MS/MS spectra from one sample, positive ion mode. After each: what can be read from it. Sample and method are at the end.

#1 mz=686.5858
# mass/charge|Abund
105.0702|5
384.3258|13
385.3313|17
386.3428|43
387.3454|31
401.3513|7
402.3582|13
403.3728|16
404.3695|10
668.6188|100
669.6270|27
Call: Ion formula probably C42H81KNO3+. This ion alone may not settle the call. RT = 11.4 min

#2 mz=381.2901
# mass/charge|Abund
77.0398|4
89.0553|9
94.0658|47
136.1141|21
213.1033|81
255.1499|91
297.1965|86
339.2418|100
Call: Ranked ion formulas (unconfirmed): C25H37N2O+, score 0.75. The first would be C25H36N2O as [M+H]+. If C25H37N2O+: fragments: 339.2418 C22H31N2O+, 297.1965 C19H25N2O+, 255.1499 C16H19N2O+. Neutral losses: C3H6 to 339.2418. RT = 11.3 min

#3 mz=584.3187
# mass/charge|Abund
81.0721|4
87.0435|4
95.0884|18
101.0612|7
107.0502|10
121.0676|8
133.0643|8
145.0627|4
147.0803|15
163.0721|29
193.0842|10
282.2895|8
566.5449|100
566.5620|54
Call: Low-mass fragments fit 107.0502 C7H7O+, 101.0612 C5H9O2+. RT = 12.0 min

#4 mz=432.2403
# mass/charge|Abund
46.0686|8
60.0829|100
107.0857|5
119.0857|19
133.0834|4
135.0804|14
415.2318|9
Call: Low-mass fragments fit 119.0857 C9H11+, 107.0857 C8H11+. RT = 12.9 min

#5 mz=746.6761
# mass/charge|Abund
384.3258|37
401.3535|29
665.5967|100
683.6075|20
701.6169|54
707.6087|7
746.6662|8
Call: Ranked ion formulas (unconfirmed): C44H93NO5P+, score 0.08. Neutral losses: C2H7N to 701.6169. RT = 13.4 min

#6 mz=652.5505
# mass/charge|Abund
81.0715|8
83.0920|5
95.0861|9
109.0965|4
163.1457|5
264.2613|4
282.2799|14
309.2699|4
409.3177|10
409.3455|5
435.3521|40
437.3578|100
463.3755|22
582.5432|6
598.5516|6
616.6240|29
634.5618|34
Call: Ion formula C39H74NO6+; adduct and structure open. This scan alone may not settle the call. RT = 11.4 min

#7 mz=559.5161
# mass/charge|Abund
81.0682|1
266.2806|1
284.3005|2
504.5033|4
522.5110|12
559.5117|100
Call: Ranked ion formulas (unconfirmed): C36H67N2O2+, score 0.11. RT = 11.5 min

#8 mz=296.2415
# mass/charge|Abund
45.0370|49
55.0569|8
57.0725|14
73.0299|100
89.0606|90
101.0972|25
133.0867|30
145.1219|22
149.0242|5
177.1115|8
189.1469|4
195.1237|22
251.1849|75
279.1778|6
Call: Main product ions: 251.1849 C12H27O5+, 89.0606 C4H9O2+. Likely formula C14H30O5 ([M+NH4]+, ion C14H34NO5+). Confidence 0.91. RT = 12.8 min.
Structure candidates for C14H30O5 [M+NH4]+, most likely first: 1-[2-[2-[2-(2-ethoxyethoxy)ethoxy]ethoxy]ethoxy]butane, CCCCOCCOCCOCCOCCOCC, p=36%; not listed, p=64%

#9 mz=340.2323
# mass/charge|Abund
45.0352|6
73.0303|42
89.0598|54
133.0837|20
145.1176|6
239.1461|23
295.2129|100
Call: Neutral losses: CH3NO to 295.2129. Low-mass fragments fit 89.0598 C4H9O2+. Commonly read as 89.0598 (polyethylene glycol unit), though other structures fit. RT = 11.3 min

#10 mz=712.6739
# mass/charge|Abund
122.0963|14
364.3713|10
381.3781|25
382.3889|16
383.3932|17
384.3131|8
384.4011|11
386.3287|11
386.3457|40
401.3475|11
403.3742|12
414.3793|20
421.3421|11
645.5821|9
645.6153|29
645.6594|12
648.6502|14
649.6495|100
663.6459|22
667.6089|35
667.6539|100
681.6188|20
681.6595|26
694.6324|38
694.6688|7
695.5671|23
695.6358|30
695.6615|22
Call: Neutral losses: CH3NO to 667.6539. Low-mass fragments fit 122.0963 C8H12N+. RT = 12.8 min

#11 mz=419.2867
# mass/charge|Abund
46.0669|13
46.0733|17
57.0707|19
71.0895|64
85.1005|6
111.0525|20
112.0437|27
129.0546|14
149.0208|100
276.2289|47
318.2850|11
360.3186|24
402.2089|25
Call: Low-mass fragments fit 85.1005 C6H13+, 57.0707 C4H9+. RT = 13.3 min

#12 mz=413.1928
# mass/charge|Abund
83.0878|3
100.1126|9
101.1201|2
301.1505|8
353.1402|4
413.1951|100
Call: Ion formula C22H30NaO6+; adduct and structure open. This ion alone may not settle the call. RT = 11.3 min

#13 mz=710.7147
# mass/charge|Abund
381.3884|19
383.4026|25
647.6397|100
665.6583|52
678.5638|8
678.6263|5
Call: Ranked ion formulas (unconfirmed): C49H92NO+, score 0.38. Neutral losses: C2H7N to 665.6583. RT = 12.7 min

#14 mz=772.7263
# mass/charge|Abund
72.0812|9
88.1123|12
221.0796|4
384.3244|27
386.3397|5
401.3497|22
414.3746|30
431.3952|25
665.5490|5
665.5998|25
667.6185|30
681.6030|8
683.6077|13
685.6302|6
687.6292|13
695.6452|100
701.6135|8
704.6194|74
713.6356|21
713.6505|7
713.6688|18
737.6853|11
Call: Low-mass fragments fit 88.1123 C5H14N+, 72.0812 C4H10N+. RT = 12.9 min

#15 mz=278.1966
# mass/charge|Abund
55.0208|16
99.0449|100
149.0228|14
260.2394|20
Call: Ion formula probably C13H28NO5+. This ion alone may not settle the call. Confidence 0.57. RT = 12.5 min

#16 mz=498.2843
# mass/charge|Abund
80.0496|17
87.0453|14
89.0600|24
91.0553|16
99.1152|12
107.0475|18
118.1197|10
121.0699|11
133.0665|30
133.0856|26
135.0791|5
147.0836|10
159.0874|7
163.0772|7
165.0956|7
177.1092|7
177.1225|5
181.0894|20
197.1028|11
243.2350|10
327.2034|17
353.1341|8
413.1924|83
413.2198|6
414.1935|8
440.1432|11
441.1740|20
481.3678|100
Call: Low-mass fragments fit 91.0553 C7H7+, 89.0600 C4H9O2+, 87.0453 C4H7O2+, 80.0496 C5H6N+. Commonly read as 91.0553 (benzyl or tropylium), 89.0600 (polyethylene glycol unit), though other structures fit. RT = 13.4 min

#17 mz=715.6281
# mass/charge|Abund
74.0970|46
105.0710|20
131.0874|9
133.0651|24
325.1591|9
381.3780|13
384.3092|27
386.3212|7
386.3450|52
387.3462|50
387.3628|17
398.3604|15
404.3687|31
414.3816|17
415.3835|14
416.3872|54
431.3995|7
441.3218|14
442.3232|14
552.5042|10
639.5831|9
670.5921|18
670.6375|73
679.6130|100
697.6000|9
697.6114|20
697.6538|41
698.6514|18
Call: Low-mass fragments fit 105.0710 C8H9+, 74.0970 C4H12N+. RT = 11.8 min

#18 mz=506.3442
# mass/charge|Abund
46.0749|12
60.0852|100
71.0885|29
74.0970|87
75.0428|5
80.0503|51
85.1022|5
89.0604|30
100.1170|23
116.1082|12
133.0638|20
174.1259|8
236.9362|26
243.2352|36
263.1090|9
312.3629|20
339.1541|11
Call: Low-mass fragments fit 116.1082 C6H14NO+, 89.0604 C4H9O2+, 85.1022 C6H13+, 80.0503 C5H6N+, 74.0970 C4H12N+. Commonly read as 89.0604 (polyethylene glycol unit), though other structures fit. RT = 11.7 min

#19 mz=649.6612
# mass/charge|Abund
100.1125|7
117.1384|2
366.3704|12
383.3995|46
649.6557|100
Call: Main product ions: 383.3995 C24H51N2O+, 366.3704 C24H48NO+. Tentatively N-[6-(octadecanoylamino)hexyl]octadecanamide, CCCCCCCCCCCCCCCCCC(=O)NCCCCCCNC(=O)CCCCCCCCCCCCCCCCC or a related isomer (C42H84N2O2, [M+H]+). Likely class: Fatty Acyls. Confidence 0.63. RT = 12.5 min.
Structure candidates for C42H84N2O2 [M+H]+, most likely first: N-[6-(octadecanoylamino)hexyl]octadecanamide, CCCCCCCCCCCCCCCCCC(=O)NCCCCCCNC(=O)CCCCCCCCCCCCCCCCC, p=63%; not listed, p=37%

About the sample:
Instrument: TripleTOF 5600
Study design: Untargeted metabolomics of soil samples was used to study how soil metabolites change under different nitrogen deposition conditions.
This injection: method: positive mode, TripleTOF 5600; run type: pooled QC
Dataset: Nitrogen deposition soil samples
